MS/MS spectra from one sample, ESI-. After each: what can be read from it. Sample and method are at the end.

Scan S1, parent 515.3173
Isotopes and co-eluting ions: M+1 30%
515.3176=100 precursor,471.2931=22 C21H39N6O6- loss of C2H4O,485.3013=2,186.1252=2 C8H16N3O2-,301.1830=1 C8H25N6O6-,497.3210=1
145.0956=1,230.1488=1,513.6894=1,244.1640=1,497.2924=1
Tentative composition C23H43N6O7-. Estimated probability 0.61. Retention 338 s. Energy setting: 30.

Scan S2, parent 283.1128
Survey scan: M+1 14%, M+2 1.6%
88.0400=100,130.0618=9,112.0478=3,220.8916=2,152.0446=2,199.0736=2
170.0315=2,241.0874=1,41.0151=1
Tentative formulas, best first: C9H19N2O8-, score 0.09. Small ions: 88.0400 C3H6NO2-. Retention 339 s. Energy setting: 30.

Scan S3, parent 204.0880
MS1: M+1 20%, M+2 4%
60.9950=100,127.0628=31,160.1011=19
Tentative composition C8H14NO5-. Much of the strong signal is not assigned to this ion. Retention 340 s. Energy setting: 30.

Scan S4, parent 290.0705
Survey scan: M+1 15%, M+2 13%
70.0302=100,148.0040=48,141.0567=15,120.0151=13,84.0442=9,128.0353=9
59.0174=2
Small ions: 128.0353 C5H6NO3-, 70.0302 C3H4NO-. Retention 340 s. Energy setting: 30.

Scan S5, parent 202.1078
59.0140=100 C2H3O2- acetate or sugar cross-ring ion,60.0178=2
[M-H]- of C9H17NO4, probably Acetylcarnitine, CC(=O)OC(CC(=O)O)C[N+](C)(C)C. Estimated probability 0.79. The spectrum may be mixed. Retention 341 s. Energy setting: 30.
Candidates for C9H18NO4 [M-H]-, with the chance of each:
  Acetylcarnitine, CC(=O)OC(CC(=O)O)C[N+](C)(C)C: 79%
  none of these: 21%

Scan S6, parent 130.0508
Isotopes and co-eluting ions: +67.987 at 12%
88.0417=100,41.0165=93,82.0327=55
Tentative composition C5H8NO3-. This scan alone may not settle the call. Much of the strong signal is not assigned to this ion. Retention 342 s. Energy setting: 30.

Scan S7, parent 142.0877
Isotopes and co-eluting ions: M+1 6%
59.0147=100 C2H3O2- loss of C5H9N,60.0198=81
Ion C7H12NO2-, likely [M-H]- of C7H13NO2; structure open. Estimated probability 0.93. Retention 342 s. Energy setting: 30.

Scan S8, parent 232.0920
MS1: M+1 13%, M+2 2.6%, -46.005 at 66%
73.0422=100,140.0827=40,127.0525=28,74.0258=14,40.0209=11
Tentative composition C8H14N3O5-. This scan alone may not settle the call. Retention 344 s. Energy setting: 30.

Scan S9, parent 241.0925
110.0746=100,59.0142=92 C2H3O2-,167.0920=62,81.0469=54 C4H5N2-,113.0337=38,154.0626=30 C6H8N3O2- loss of C3H5NO2
Tentatively Ser-His, NC(CO)C(=O)NC(Cc1cnc[nH]1)C(=O)O or a related isomer (C9H14N4O4, [M-H]-). This scan alone may not settle the call. Estimated probability 0.50. Retention 344 s. Energy setting: 30.
Candidates, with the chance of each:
  Ser-His, NC(CO)C(=O)NC(Cc1cnc[nH]1)C(=O)O as [M-H]-: 24%
  2-acetamido-3-(1H-imidazol-5-yl)propanamide, CC(=O)NC(Cc1cnc[nH]1)C(N)=O as [M+HCOO]-: 7%
  Nt-Histidinylalanine, NC(Cc1cn(CC(N)C(=O)O)cn1)C(=O)O as [M-H]-: 5%
  none of these: 64%

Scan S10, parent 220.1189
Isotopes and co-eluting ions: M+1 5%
59.0144=100 C2H3O2-
Ion C9H18NO5-, likely [M-H]- of C9H19NO5; structure open. This scan alone may not settle the call. Estimated probability 0.79. Retention 344 s. Energy setting: 30.

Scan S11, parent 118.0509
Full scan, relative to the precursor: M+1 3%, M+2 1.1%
74.0256=100 C2H4NO2- glycinate,56.0170=20
[M-H]- of C4H9NO3, probably threonine, CC(O)C(N)C(=O)O. Estimated probability 0.73. Retention 345 s. Energy setting: 30.
Candidates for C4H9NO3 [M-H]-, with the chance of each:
  threonine, CC(O)C(N)C(=O)O: 73%
  1-amino-1,3-dihydroxybutan-2-one, CC(O)C(=O)C(N)O: 5%
  CC(O)C(O)C=NO (in silico): 3%
  none of these: 19%

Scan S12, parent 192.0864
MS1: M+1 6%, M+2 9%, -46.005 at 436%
60.9934=100 CHO3-,61.0182=1,60.8063=1
Tentative composition C7H14NO5-. This scan alone may not settle the call. Estimated probability 0.87. Retention 345 s. Energy setting: 30.

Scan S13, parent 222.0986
60.9936=100 CHO3-,58.0062=46,59.0154=9,87.0082=7 C3H3O3-,57.0341=7 C3H5O-,101.0229=3
145.0734=2,102.0325=2,130.0484=2,73.0289=1
Tentative composition C8H16NO6-. Estimated probability 0.50. Retention 345 s. Energy setting: 30.

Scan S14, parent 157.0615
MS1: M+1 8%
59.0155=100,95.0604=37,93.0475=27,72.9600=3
Tentative composition C6H9N2O3-. Possibly formed in the source. Much of the strong signal is not assigned to this ion. Retention 346 s. Energy setting: 30.

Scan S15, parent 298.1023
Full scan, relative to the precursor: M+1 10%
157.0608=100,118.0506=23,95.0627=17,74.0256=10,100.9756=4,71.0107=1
Small ions: 118.0506 C4H8NO3-, 74.0256 C2H4NO2-. Retention 346 s. Energy setting: 30.

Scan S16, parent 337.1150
157.0630=100 C6H9N2O3-,95.0605=6 C5H7N2-,59.0129=2
Tentative composition C14H17N4O6-. Estimated probability 0.52. Retention 346 s. Energy setting: 30.

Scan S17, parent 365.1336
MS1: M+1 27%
245.0963=100,130.0666=60 C9H8N-,217.0993=57 C12H13N2O2-,227.0816=54 C13H11N2O2-,187.1052=38,201.1034=35 C12H13N2O-
245.0871=26,97.0292=22 C5H5O2-,156.0819=21 C11H10N-,114.0520=18,183.0968=15,158.0613=14 C10H8NO-
145.0945=13,118.0542=12 C7H6N2-•
Ion formula C17H21N2O7-; adduct and structure open. This scan alone may not settle the call. Estimated probability 0.97. Retention 346 s. Energy setting: 30.

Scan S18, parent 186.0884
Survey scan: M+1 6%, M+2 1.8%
93.0450=100 C5H5N2- loss of C2H7NO3,57.0464=80 C2H5N2-,143.0833=62 C6H11N2O2- loss of HNCO,55.0314=47,58.0325=35,124.0834=26
72.0114=24,41.9997=24 CNO-,40.0205=18,99.0118=11
Ion C7H12N3O3-, likely [M-H]- of C7H13N3O3; structure open. Class: Carboxylic acids and derivatives. Estimated probability 0.76. Retention 347 s. Energy setting: 30.

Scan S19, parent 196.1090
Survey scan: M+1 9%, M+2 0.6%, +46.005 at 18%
93.0455=100 C5H5N2-,109.0421=2,92.0495=2
Ion C9H14N3O2-, likely [M-H]- of C9H15N3O2; structure open. This scan alone may not settle the call. Estimated probability 0.81. Retention 347 s. Energy setting: 30.

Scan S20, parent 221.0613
59.0145=100 C2H3O2-,113.0740=36,72.0066=17,137.0335=16,62.9884=11,60.0167=5
Tentative composition C7H13N2O4S-. This scan alone may not settle the call. Estimated probability 0.86. Retention 348 s. Energy setting: 30.

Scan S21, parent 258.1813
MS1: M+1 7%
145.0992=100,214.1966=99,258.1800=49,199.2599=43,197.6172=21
Ion C12H24N3O3-, likely [M-H]- of C12H25N3O3; structure open. Much of the strong signal is not assigned to this ion. Retention 348 s. Energy setting: 30.

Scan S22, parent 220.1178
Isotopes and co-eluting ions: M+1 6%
59.0136=100 C2H3O2-,58.8365=2,61.9898=1
Ion C9H18NO5-, likely [M-H]- of C9H19NO5; structure open. Estimated probability 0.85. Retention 348 s. Energy setting: 30.

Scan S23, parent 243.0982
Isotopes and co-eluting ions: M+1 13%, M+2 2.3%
149.0715=100 C8H9N2O- loss of C2H6O4,122.0607=19 C7H8NO-,73.0288=14 C3H5O2-,81.0460=9 C4H5N2-,153.0673=9 C7H9N2O2- loss of C3H6O3,120.0459=8 C7H6NO-
131.0620=7 C8H7N2-,166.0761=6,147.0560=5 C8H7N2O- loss of C2H8O4,121.0533=5,109.0780=4 C6H9N2-,119.0614=3
104.0532=3,71.0148=3
Tentative composition C10H15N2O5-. Estimated probability 0.53. Retention 348 s. Energy setting: 30.

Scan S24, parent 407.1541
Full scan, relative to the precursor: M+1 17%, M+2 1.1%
164.0714=100 C9H10NO2-,243.1062=63,275.1045=54 C14H15N2O4-,128.0313=46,149.0723=26 C8H9N2O-,128.0443=12
Tentatively Asn-Glu-Phe, NC(=O)CC(N)C(=O)NC(CCC(=O)O)C(=O)NC(Cc1ccccc1)C(=O)O or a related isomer (C18H24N4O7, [M-H]-). This scan alone may not settle the call. Estimated probability 0.52. Retention 348 s. Energy setting: 30.
Candidates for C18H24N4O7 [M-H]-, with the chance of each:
  Asn-Glu-Phe, NC(=O)CC(N)C(=O)NC(CCC(=O)O)C(=O)NC(Cc1ccccc1)C(=O)O: 34%
  none of these: 66%

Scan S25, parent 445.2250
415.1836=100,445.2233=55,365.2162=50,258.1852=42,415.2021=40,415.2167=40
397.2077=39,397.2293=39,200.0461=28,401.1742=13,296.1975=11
Tentative composition C25H33O7-. This scan alone may not settle the call. Retention 348 s. Energy setting: 30.

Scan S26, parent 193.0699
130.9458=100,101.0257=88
Ion formula C7H13O6-; adduct and structure open. This scan alone may not settle the call. Much of the strong signal is not assigned to this ion. Retention 349 s. Energy setting: 30.

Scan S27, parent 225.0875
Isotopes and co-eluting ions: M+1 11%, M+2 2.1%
59.0128=100 C2H3O2-,87.0568=54 C3H7N2O-,110.0711=30,93.0451=28 C5H5N2-
Ion C10H13N2O4-, likely [M-H]- of C10H14N2O4; structure open. Estimated probability 0.86. Retention 349 s. Energy setting: 30.
Candidates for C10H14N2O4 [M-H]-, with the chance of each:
  Porphobilinogen, NCc1[nH]cc(CCC(=O)O)c1CC(=O)O: 37%
  none of these: 63%

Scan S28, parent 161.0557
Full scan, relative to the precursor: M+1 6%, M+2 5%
60.9925=100 CHO3-,59.0163=54,99.0606=25
Tentative composition C5H9N2O4-. Estimated probability 0.52. Retention 349 s. Energy setting: 30.

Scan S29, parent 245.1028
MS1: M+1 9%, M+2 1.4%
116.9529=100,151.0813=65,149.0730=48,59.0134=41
Tentative composition C11H17O6-. Much of the strong signal is not assigned to this ion. Retention 349 s. Energy setting: 30.

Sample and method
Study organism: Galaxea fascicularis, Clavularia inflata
Mass spectrometer: ABI Sciex 6600 TripleTOF
Sample metadata: method: HILIC, negative mode; treatment: heat stress (33 °C); material: whole coral holobiont; time: 72 h; chromatography: HILIC; ACQUITY UPLC BEH Amide (100 x 2.1mm,1.7um)
Project: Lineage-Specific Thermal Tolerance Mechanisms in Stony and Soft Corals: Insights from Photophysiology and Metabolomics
